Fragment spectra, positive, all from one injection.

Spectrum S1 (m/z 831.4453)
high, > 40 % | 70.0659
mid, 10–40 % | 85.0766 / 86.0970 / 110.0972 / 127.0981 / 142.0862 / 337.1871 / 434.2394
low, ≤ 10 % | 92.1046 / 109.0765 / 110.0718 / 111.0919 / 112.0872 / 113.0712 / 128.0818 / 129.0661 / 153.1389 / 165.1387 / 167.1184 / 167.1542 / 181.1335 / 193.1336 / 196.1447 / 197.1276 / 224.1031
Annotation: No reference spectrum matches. No formula scored well. By mass alone: 167.1542 C10H19N2+, 165.1387 C10H17N2+, 129.0661 C5H9N2O2+, 127.0981 C5H11N4+, 113.0712 C5H9N2O+, 112.0872 C5H10N3+, 110.0972 C7H12N+, 110.0718 C5H8N3+, 86.0970 C5H12N+, 85.0766 C4H9N2+, 70.0659 C4H8N+. Often a marker: 70.0659 (proline immonium); isomers are possible. Observed at 656 s.

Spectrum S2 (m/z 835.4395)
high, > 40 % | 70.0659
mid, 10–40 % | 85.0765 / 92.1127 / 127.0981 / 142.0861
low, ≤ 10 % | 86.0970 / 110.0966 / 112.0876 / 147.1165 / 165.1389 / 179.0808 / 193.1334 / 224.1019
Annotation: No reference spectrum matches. No formula scored well. By mass alone: 165.1389 C10H17N2+, 127.0981 C5H11N4+, 112.0876 C5H10N3+, 110.0966 C7H12N+, 86.0970 C5H12N+, 85.0765 C4H9N2+, 70.0659 C4H8N+. Often a marker: 70.0659 (proline immonium); isomers are possible. Observed at 655 s.

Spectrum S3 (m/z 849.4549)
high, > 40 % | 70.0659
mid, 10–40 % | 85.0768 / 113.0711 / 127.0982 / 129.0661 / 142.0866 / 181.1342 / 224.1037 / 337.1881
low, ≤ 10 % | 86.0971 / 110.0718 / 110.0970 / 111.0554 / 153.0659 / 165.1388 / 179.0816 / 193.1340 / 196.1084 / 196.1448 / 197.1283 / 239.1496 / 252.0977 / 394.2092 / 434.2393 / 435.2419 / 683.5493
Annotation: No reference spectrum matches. No formula scored well. By mass alone: 165.1388 C10H17N2+, 142.0866 C7H12NO2+, 129.0661 C5H9N2O2+, 127.0982 C5H11N4+, 113.0711 C5H9N2O+, 110.0970 C7H12N+, 86.0971 C5H12N+, 85.0768 C4H9N2+, 70.0659 C4H8N+. Often a marker: 70.0659 (proline immonium); isomers are possible. Observed at 655 s.

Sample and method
Species: Theonella swinhoei
Acquired on: Q Exactive
Preparation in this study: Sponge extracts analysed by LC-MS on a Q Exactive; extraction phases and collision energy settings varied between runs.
Run details: material: sponge tissue
Study: Theonella swinhoei (white chemotype)
